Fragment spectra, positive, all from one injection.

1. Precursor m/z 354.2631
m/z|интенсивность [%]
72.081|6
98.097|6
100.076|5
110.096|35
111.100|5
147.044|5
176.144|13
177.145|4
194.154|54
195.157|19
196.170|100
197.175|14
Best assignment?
Best ion formula, uncertain: C20H36NO4+. Estimated probability 0.59. Retention time: 1.6 min.
Peak assignments: 72.081 C4H10N+; 98.097 C6H12N+; 100.076 C5H10NO+; 110.096 C7H12N+; 147.044 C9H7O2+; 176.144 C12H18N+; 194.154 C12H20NO+; 196.170 C12H22NO+

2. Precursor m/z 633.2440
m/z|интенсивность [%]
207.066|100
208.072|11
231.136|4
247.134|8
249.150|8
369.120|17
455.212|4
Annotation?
Ion C28H41O16+, likely [M+H]+ of C28H40O16; structure open. Estimated probability 0.89. Retention time: 8.7 min.
Peak assignments: 207.066 C11H11O4+; 231.136 C15H19O2+; 247.134 C15H19O3+; 249.150 C15H21O3+; 369.120 C17H21O9+; 455.212 C19H35O12+

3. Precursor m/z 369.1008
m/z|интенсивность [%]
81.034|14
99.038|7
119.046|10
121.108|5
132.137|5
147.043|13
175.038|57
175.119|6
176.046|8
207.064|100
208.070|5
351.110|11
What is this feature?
Ion C20H17O7+, likely [M+H]+ of C20H16O7; structure open. Class: Cinnamic acids and derivatives. Estimated probability 0.87. Retention time: 6.8 min.
Peak assignments: 81.034 C5H5O+; 147.043 C9H7O2+; 175.038 C10H7O3+; 207.064 C11H11O4+
Ranked candidates for C20H16O7 [M+H]+: COc1cc(C=CC(=O)Oc2ccc3ccc(=O)oc3c2)cc(OC)c1O (in silico) 0.17; something else 0.83

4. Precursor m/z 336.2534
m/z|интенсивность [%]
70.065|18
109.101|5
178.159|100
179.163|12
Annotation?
Best ion formula, uncertain: C20H34NO3+. Estimated probability 0.50. Retention time: 5.3 min.
Peak assignments: 70.065 C4H8N+; 109.101 C8H13+; 178.159 C12H20N+

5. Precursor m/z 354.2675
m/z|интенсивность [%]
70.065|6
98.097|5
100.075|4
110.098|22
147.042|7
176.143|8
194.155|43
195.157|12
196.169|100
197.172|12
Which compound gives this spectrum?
Best ion formula, uncertain: C20H36NO4+. Estimated probability 0.50. Retention time: 1.6 min.
Peak assignments: 70.065 C4H8N+; 98.097 C6H12N+; 100.075 C5H10NO+; 110.098 C7H12N+; 147.042 C9H7O2+; 176.143 C12H18N+; 194.155 C12H20NO+; 196.169 C12H22NO+

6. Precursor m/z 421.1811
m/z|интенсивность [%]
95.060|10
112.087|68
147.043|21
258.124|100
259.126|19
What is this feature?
Ion C20H26N3O7+, likely [M+H]+ of C20H25N3O7; structure open. What was isolated is the M+1 isotope of that ion. Estimated probability 0.76. Retention time: 1.1 min.

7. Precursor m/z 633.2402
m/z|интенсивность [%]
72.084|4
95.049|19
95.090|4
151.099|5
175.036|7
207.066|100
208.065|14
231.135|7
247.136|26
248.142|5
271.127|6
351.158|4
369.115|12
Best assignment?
Ion C28H41O16+, likely [M+H]+ of C28H40O16; structure open. Estimated probability 0.89. Retention time: 9.3 min.
Peak assignments: 95.049 C6H7O+; 207.066 C11H11O4+; 247.136 C15H19O3+; 369.115 C17H21O9+

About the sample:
Source: Eremophila latrobei
Instrument: micrOTOF-Q II
Study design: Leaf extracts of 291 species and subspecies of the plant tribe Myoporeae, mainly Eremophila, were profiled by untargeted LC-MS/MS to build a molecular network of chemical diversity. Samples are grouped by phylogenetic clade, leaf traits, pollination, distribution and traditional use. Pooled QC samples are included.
Sample: phylogenetic clade: h10; setting: eremean; material: leaf extract
Dataset: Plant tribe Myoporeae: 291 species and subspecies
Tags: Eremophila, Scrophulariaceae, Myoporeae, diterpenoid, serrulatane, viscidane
